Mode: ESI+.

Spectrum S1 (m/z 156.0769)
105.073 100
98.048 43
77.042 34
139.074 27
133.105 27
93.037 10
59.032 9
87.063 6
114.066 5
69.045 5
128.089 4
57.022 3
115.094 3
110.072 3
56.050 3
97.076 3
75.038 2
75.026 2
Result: Ion formula probably C6H10N3O2+. A better scan would help confirm this. Much of the strong signal is not assigned to this ion. tR 21.6 min.

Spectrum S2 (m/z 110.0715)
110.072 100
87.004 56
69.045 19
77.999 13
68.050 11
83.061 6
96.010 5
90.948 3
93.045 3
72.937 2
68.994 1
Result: Ion formula probably C5H8N3+. tR 21.6 min.

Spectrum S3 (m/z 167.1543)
167.155 100 C10H19N2+ (precursor)
125.082 18
150.103 12
109.076 10 C6H9N2+
139.123 7 C8H15N2+
56.050 6 C3H6N+
59.061 5 C2H7N2+
70.065 5 C4H8N+
111.092 5 C6H11N2+
83.060 5 C4H7N2+
110.084 5
125.090 3
68.050 3 C4H6N+
126.103 2
138.115 2
124.087 2
85.076 2 C4H9N2+
82.065 2 C5H8N+
98.072 2
84.081 2 C5H10N+
123.092 2 C7H11N2+
81.045 2 C4H5N2+
126.066 1
126.127 1 C8H16N+
85.040 1
58.066 1 C3H8N+
97.076 1 C5H9N2+
112.087 1
Result: Ion formula probably C10H19N2+. tR 21.2 min.

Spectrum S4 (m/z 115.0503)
59.037 100
56.050 47 C3H6N+
73.076 46
70.065 28
59.061 15 C2H7N2+
82.052 13
74.097 13
74.060 12
54.906 10
54.904 10
58.029 9 C2H4NO+
Result: Ion formula probably C4H7N2O2+. tR 21.0 min.

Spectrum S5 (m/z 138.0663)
97.076 100
56.014 81 C2H2NO+
138.066 79 C6H8N3O+ (precursor)
56.050 66 C3H6N+
97.040 55 C4H5N2O+
121.076 52
95.061 38 C5H7N2+
70.065 28 C4H8N+
83.060 28 C4H7N2+
80.050 24 C5H6N+
110.071 20 C5H8N3+
96.081 20
94.065 18
121.101 16
55.029 15 C2H3N2+
69.045 15 C3H5N2+
82.065 10 C5H8N+
111.092 10
115.050 9
96.056 8 C4H6N3+
68.050 8 C4H6N+
54.034 8 C3H4N+
81.057 7
111.056 6 C5H7N2O+
58.066 6
85.040 6 C3H5N2O+
81.045 6 C4H5N2+
98.084 6
Result: Ion formula C6H8N3O+; adduct and structure open. tR 21.3 min.

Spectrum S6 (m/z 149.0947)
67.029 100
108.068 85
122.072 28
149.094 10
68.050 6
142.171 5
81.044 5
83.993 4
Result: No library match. Formula: undetermined. Fragments with one fitting formula: 122.072 C6H8N3+. tR 21.7 min.

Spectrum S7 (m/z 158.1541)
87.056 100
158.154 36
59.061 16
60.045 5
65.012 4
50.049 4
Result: Ion formula probably C9H20NO+. A better scan would help confirm this. Much of the strong signal is not assigned to this ion. tR 21.2 min.

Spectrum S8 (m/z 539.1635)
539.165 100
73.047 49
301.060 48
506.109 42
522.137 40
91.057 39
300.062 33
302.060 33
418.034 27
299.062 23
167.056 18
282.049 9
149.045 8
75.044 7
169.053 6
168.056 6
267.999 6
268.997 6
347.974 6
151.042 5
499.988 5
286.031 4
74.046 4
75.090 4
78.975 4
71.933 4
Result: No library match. Formula: undetermined. Losses from the precursor: NH3 to 522.137. Fragments with one fitting formula: 168.056 C10H6N3+, 149.045 C5H9O5+. tR 21.7 min.

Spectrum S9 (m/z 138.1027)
138.103 100 C7H12N3+ (precursor)
56.014 56
97.076 45 C5H9N2+
56.050 33 C3H6N+
97.040 31
121.076 29 C7H9N2+
95.061 25 C5H7N2+
70.065 16 C4H8N+
83.061 15 C4H7N2+
80.050 13 C5H6N+
94.065 13 C6H8N+
69.045 11 C3H5N2+
68.050 10 C4H6N+
110.071 10 C5H8N3+
96.056 10 C4H6N3+
96.081 9 C6H10N+
111.091 8 C6H11N2+
85.040 7
55.029 7 C2H3N2+
58.066 7 C3H8N+
54.034 4 C3H4N+
111.055 4
96.068 4
81.057 4
81.045 4 C4H5N2+
57.058 4
121.101 3
115.050 3
Result: Ion formula C7H12N3+; adduct and structure open. tR 21.1 min.

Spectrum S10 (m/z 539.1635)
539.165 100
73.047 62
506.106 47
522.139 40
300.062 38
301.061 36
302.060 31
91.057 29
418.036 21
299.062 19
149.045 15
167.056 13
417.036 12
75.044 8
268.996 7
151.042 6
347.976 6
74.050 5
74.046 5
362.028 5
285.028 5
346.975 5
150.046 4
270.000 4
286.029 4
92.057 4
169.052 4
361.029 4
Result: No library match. Formula: undetermined. Fragments with one fitting formula: 149.045 C5H9O5+, 75.044 C3H7O2+. tR 21.2 min.

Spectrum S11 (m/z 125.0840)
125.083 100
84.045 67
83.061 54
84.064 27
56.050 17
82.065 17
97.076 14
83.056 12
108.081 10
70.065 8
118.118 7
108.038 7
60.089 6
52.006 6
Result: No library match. Formula: undetermined. Fragments with one fitting formula: 108.081 C7H10N+, 97.076 C5H9N2+, 84.045 C4H6NO+, 83.061 C4H7N2+, 82.065 C5H8N+, 70.065 C4H8N+, 56.050 C3H6N+. tR 21.8 min.

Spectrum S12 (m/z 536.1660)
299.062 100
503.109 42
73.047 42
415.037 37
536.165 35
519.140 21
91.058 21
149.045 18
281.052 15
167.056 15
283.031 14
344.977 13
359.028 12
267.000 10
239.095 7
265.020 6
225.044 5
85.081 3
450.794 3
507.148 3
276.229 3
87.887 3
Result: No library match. Formula: undetermined. Losses from the precursor: NH3 to 519.140. Fragments with one fitting formula: 149.045 C5H9O5+. tR 21.1 min.

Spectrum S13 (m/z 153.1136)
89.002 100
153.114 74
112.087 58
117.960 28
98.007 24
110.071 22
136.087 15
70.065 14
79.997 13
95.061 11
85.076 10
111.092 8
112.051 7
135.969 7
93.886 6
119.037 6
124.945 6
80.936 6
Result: Ion formula C7H13N4+; adduct and structure open. A better scan would help confirm this. tR 21.0 min.

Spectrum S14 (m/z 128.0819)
111.092 100
70.065 72 C4H8N+
86.060 33 C4H8NO+
58.066 29 C3H8N+
85.076 25 C4H9N2+
128.082 24 C5H10N3O+ (precursor)
59.061 14 C2H7N2+
85.040 11 C3H5N2O+
86.072 10 C3H8N3+
100.087 9 C4H10N3+
111.055 3
87.055 3
105.074 2
Result: Ion formula probably C5H10N3O+. tR 21.3 min.

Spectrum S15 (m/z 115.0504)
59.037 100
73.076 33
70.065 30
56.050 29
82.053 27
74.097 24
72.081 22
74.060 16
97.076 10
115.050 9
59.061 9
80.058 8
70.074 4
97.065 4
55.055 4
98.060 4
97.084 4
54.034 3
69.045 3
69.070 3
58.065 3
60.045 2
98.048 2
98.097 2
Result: Ion formula probably C4H7N2O2+. tR 21.7 min.

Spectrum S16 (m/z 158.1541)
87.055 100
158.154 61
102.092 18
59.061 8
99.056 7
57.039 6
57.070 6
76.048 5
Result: C9H20NO+; most likely C9H19NO as [M+H]+. No structure assigned. tR 21.7 min.

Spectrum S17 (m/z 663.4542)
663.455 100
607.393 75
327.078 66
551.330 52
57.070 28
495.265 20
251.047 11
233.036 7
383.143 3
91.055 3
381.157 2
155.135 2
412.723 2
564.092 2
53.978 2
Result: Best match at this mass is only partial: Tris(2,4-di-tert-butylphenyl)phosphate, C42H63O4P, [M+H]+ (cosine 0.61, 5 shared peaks). Formula: undetermined. Losses from the precursor: C4H8 to 607.393. Fragments with one fitting formula: 57.070 C4H9+. tR 21.8 min.

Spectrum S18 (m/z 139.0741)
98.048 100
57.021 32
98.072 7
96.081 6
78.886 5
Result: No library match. Formula: undetermined. Fragments with one fitting formula: 98.072 C4H8N3+. tR 21.1 min.

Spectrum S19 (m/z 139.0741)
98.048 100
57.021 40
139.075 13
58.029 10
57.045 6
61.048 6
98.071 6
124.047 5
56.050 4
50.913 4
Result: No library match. Formula: undetermined. Fragments with one fitting formula: 98.071 C4H8N3+. tR 21.8 min.

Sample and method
Organism: Camellia sinensis
Mass spectrometer: Thermo Q-Exactive Focus
Material: dark tea leaves
Project: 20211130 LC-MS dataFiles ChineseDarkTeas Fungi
